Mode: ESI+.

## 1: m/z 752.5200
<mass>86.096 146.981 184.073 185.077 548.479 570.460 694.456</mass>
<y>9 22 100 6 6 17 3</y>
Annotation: Composition C40H76NNaO8P+; not identified further. This scan alone may not settle the call. (p = 0.95). Retention time: 1356 s.
Peak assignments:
- 86.096 C5H12N+
- 146.981 C2H5NaO4P+
- 570.460 C31H66NNaO4P+

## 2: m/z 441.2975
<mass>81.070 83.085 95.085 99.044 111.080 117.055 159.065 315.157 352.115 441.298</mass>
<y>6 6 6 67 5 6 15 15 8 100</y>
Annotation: Ranked ion formulas (unconfirmed): C21H46O7P+ 0.52; C26H42NaO4+ 0.10. The first would be C21H45O7P as [M+H]+. Under C21H46O7P+: peaks explained: 315.157 C12H28O7P+, 159.065 C7H11O4+, 117.055 C5H9O3+, 111.080 C7H11O+, 99.044 C5H7O2+, 95.085 C7H11+, 83.085 C6H11+, 81.070 C6H9+. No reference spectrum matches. Retention time: 1335 s.

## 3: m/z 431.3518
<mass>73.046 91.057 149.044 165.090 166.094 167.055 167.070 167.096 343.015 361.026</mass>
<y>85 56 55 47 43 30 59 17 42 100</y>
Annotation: By mass alone: 149.044 C5H9O5+. No formula scored well. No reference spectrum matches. Retention time: 1358 s.

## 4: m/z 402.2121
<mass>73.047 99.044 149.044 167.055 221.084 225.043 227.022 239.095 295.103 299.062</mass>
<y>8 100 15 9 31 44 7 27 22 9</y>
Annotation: Reads as siloxane background ion. (p = 0.95). Retention time: 1346 s.

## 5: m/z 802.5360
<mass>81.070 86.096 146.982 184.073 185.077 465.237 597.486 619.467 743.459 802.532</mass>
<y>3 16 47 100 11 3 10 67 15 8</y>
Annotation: Best ion formula, uncertain: C44H78NNaO8P+. (p = 0.87). Retention time: 1336 s.
Peak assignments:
- 86.096 C5H12N+
- 146.982 C2H5NaO4P+
- 597.486 C39H65O4+
- 743.459 C41H69NaO8P+ loss of C3H9N
- 802.532 C44H78NNaO8P+ precursor

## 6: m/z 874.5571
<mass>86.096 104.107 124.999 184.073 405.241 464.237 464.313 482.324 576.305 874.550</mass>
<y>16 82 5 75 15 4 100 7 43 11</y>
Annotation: By mass alone: 104.107 C5H14NO+, 86.096 C5H12N+. No formula scored well. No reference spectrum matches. Retention time: 1352 s.

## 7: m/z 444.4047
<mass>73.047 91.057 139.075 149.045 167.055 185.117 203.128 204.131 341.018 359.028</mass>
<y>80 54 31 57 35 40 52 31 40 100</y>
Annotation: Likely formula C26H50O4 ([M+NH4]+, ion C26H54NO4+). Much of the strong signal is not assigned to this ion. Retention time: 1349 s.

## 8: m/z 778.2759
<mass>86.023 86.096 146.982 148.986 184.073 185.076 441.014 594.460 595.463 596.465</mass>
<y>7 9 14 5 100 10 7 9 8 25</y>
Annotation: By mass alone: 86.096 C5H12N+, 86.023 C3H4NO2+. No formula scored well. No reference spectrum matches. Retention time: 1348 s.

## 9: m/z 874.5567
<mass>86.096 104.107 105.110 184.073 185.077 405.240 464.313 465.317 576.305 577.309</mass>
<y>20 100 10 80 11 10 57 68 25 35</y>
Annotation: By mass alone: 104.107 C5H14NO+, 86.096 C5H12N+. No formula scored well. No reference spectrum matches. Retention time: 1354 s.

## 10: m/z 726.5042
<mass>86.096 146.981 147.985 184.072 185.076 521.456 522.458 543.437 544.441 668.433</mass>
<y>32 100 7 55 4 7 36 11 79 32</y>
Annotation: Probably PC 30:1, C38H74NO8P, as [M+Na]+. (p = 0.76). Retention time: 1345 s.
Peak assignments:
- 86.096 C5H12N+
- 146.981 C2H5NaO4P+
- 521.456 C33H61O4+
- 543.437 C33H60NaO4+

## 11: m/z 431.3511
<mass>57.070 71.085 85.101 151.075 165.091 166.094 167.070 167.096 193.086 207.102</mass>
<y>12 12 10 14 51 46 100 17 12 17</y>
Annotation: Best ion formula, uncertain: C28H47O3+. This scan alone may not settle the call. (p = 0.78). Retention time: 1333 s.
Possible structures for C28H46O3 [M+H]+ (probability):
- CC(=CCC1=C(O)C(C)=C(C)C(=O)C1=O)CCCC(C)CCCC(C)CCCC(C)C (0.10)
- COC1=CC(=O)C(C)=C(CC=C(C)CCCC(C)CCCC(C)CCCC(C)C)C1=O (in silico) (0.04)
- COC1=C(CC=C(C)CCCC(C)CCCC(C)CCCC(C)C)C(=O)C(C)=CC1=O (0.03)
- other (0.83)
Peak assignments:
- 57.070 C4H9+
- 71.085 C5H11+
- 85.101 C6H13+
- 151.075 C9H11O2+
- 165.091 C10H13O2+
- 167.070 C9H11O3+
- 193.086 C11H13O3+
- 207.102 C12H15O3+

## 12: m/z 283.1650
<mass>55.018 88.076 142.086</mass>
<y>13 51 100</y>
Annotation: Best ion formula, uncertain: C14H23N2O4+. (p = 0.74). Retention time: 1344 s.
Peak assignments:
- 55.018 C3H3O+
- 88.076 C4H10NO+
- 142.086 C7H12NO2+

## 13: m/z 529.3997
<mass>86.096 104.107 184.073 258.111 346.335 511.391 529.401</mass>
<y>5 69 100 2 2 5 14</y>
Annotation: By mass alone: 104.107 C5H14NO+, 86.096 C5H12N+. No formula scored well. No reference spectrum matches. Retention time: 1354 s.

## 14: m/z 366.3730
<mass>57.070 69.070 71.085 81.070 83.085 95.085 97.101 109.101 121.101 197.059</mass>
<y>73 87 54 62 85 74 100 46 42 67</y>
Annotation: Likely formula C24H47NO ([M+H]+, ion C24H48NO+). Class: Fatty Acyls. (p = 0.91). Retention time: 1334 s.
Peak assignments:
- 57.070 C4H9+
- 69.070 C5H9+
- 71.085 C5H11+
- 81.070 C6H9+
- 83.085 C6H11+
- 95.085 C7H11+
- 97.101 C7H13+
- 109.101 C8H13+
- 121.101 C9H13+

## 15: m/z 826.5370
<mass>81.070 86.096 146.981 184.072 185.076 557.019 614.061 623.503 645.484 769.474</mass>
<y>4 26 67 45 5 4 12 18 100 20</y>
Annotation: Probably PC 38:7, C46H78NO8P, as [M+Na]+. (p = 0.89). Retention time: 1350 s.
Peak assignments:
- 81.070 C6H9+
- 86.096 C5H12N+
- 146.981 C2H5NaO4P+
- 623.503 C41H67O4+
- 769.474 C43H71NaO8P+ loss of C3H7N

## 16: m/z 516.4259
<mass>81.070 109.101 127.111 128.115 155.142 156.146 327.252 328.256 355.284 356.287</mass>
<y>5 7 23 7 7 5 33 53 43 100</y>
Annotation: Composition C29H58NO6+; not identified further. Much of the strong signal is not assigned to this ion. Retention time: 1346 s.

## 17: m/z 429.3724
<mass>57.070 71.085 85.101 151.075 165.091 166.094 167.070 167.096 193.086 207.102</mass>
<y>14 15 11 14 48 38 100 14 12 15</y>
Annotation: Best ion formula, uncertain: C29H49O2+. Much of the strong signal is not assigned to this ion. Retention time: 1344 s.

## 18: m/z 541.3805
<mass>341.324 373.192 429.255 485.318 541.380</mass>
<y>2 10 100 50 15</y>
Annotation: Best ion formula, uncertain: C34H54O3P+. (p = 0.52). Retention time: 1351 s.
Peak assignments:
- 373.192 C22H30O3P+
- 429.255 C26H38O3P+
- 485.318 C30H46O3P+ loss of C4H8
- 541.380 C34H54O3P+ precursor

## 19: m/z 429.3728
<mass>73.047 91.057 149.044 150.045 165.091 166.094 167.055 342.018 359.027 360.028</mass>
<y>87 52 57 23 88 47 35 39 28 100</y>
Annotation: Best ion formula, uncertain: C29H49O2+. This scan alone may not settle the call. Much of the strong signal is not assigned to this ion. Retention time: 1357 s.

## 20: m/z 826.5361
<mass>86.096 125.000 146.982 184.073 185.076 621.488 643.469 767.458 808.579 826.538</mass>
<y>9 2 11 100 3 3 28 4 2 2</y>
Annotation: Composition C46H78NNaO8P+; not identified further. This scan alone may not settle the call. (p = 0.93). Retention time: 1339 s.
Peak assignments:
- 86.096 C5H12N+
- 146.982 C2H5NaO4P+
- 767.458 C43H69NaO8P+ loss of C3H9N
- 826.538 C46H78NNaO8P+ precursor

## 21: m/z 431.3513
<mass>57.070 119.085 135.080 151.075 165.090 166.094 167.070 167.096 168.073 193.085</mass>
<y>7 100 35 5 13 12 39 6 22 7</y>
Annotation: Best ion formula, uncertain: C28H47O3+. (p = 0.57). Retention time: 1335 s.
Possible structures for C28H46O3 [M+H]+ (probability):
- CC(=CCC1=C(O)C(C)=C(C)C(=O)C1=O)CCCC(C)CCCC(C)CCCC(C)C (0.14)
- CC1=C(C)C2=C(CCC(C)(CCCC(C)CCCC(C)CCCC(C)C)O2)C(=O)C1=O (0.13)
- other (0.73)
Peak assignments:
- 57.070 C4H9+
- 119.085 C9H11+
- 135.080 C9H11O+
- 151.075 C9H11O2+
- 165.090 C10H13O2+
- 167.070 C9H11O3+
- 193.085 C11H13O3+

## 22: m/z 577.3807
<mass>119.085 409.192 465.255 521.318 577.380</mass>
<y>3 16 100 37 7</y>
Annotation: Neutral losses: C4H8 to 521.318. Ranked ion formulas (unconfirmed): C27H53N4O9+ 0.11. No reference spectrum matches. Retention time: 1346 s.

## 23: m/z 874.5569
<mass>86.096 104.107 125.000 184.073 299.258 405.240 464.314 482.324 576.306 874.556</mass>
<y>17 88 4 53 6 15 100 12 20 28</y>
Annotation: By mass alone: 104.107 C5H14NO+, 86.096 C5H12N+. No formula scored well. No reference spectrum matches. Retention time: 1336 s.

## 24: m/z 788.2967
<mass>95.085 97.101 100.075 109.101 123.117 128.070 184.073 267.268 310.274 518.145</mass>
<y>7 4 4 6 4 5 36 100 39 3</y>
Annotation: By mass alone: 109.101 C8H13+, 95.085 C7H11+. No formula scored well. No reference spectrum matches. Retention time: 1338 s.

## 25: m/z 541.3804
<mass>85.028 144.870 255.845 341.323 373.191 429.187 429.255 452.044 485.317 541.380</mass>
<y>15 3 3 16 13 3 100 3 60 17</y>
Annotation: Best ion formula, uncertain: C34H54O3P+. (p = 0.52). Retention time: 1337 s.
Peak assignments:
- 373.191 C22H30O3P+
- 429.255 C26H38O3P+
- 485.317 C30H46O3P+ loss of C4H8
- 541.380 C34H54O3P+ precursor

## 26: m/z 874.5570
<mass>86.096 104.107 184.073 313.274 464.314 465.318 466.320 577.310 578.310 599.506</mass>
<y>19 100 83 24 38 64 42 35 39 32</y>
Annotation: By mass alone: 104.107 C5H14NO+, 86.096 C5H12N+. No formula scored well. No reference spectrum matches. Retention time: 1357 s.

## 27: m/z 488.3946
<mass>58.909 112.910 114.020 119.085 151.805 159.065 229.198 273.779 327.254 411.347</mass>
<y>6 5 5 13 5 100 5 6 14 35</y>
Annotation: Best ion formula, uncertain: C27H54NO6+. Retention time: 1346 s.
Peak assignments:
- 119.085 C9H11+
- 159.065 C7H11O4+
- 411.347 C25H47O4+ loss of C2H7NO2

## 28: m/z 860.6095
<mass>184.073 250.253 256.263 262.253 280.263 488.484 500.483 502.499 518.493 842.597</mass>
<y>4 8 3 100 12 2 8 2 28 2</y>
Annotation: Tentatively the lipid Hex2Cer 34:2;O2 (C46H85NO13, [M+H]+). (p = 0.76). Retention time: 1348 s.
Peak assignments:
- 250.253 C17H32N+
- 262.253 C18H32N+
- 280.263 C18H34NO+
- 500.483 C34H62NO+
- 518.493 C34H64NO2+

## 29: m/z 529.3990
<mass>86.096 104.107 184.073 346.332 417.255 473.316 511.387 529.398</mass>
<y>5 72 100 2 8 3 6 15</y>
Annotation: Ranked ion formulas (unconfirmed): C32H53N2O4+ 0.78. Under C32H53N2O4+: main product ions: 511.387 C32H51N2O3+, 104.107 C5H14NO+, 86.096 C5H12N+. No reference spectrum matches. Retention time: 1341 s.

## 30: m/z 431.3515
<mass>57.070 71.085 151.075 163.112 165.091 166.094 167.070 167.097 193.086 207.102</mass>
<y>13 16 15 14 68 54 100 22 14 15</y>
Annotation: By mass alone: 167.070 C9H11O3+, 165.091 C10H13O2+, 163.112 C11H15O+, 151.075 C9H11O2+, 71.085 C5H11+, 57.070 C4H9+. No formula scored well. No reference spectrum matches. Retention time: 1346 s.

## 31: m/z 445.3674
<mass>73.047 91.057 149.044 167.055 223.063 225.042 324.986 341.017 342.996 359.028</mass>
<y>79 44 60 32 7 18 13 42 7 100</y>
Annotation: Reads as siloxane background ion. (p = 0.95). Retention time: 1351 s.

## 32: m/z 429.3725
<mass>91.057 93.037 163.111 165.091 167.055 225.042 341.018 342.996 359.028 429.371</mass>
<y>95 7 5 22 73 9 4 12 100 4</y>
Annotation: Reads as siloxane background ion. (p = 0.95). Retention time: 1355 s.

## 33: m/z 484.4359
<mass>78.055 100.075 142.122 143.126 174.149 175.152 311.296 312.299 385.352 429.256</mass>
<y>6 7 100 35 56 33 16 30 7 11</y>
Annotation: By mass alone: 174.149 C9H20NO2+, 142.122 C8H16NO+, 100.075 C5H10NO+, 78.055 C2H8NO2+. No formula scored well. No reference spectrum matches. Retention time: 1337 s.

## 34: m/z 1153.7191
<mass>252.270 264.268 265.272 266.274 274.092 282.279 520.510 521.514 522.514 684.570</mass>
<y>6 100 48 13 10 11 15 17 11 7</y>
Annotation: [M+H]+ of C57H104N2O21; a weak lead is GM3 d18:1/16:0, CCCCCCCCCCCCCC=CC(O)C(COC1OC(CO)C(OC2OC(CO)C(O)C(OC3(C(=O)O)CC(O)C(NC(C)=O)C(C(O)C(O)CO)O3)C2O)C(O)C1O)NC(=O)CCCCCCCCCCCCCCC or something close to it. This scan alone may not settle the call. (p = 0.52). Retention time: 1335 s.
Possible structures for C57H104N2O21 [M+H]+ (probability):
- GM3 d18:1/16:0, CCCCCCCCCCCCCC=CC(O)C(COC1OC(CO)C(OC2OC(CO)C(O)C(OC3(C(=O)O)CC(O)C(NC(C)=O)C(C(O)C(O)CO)O3)C2O)C(O)C1O)NC(=O)CCCCCCCCCCCCCCC (0.31)
- other (0.69)
Peak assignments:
- 264.268 C18H34N+
- 274.092 C11H16NO7+
- 282.279 C18H36NO+

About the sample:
Species: Homo sapiens
Acquired on: Orbitrap Eclipse
Preparation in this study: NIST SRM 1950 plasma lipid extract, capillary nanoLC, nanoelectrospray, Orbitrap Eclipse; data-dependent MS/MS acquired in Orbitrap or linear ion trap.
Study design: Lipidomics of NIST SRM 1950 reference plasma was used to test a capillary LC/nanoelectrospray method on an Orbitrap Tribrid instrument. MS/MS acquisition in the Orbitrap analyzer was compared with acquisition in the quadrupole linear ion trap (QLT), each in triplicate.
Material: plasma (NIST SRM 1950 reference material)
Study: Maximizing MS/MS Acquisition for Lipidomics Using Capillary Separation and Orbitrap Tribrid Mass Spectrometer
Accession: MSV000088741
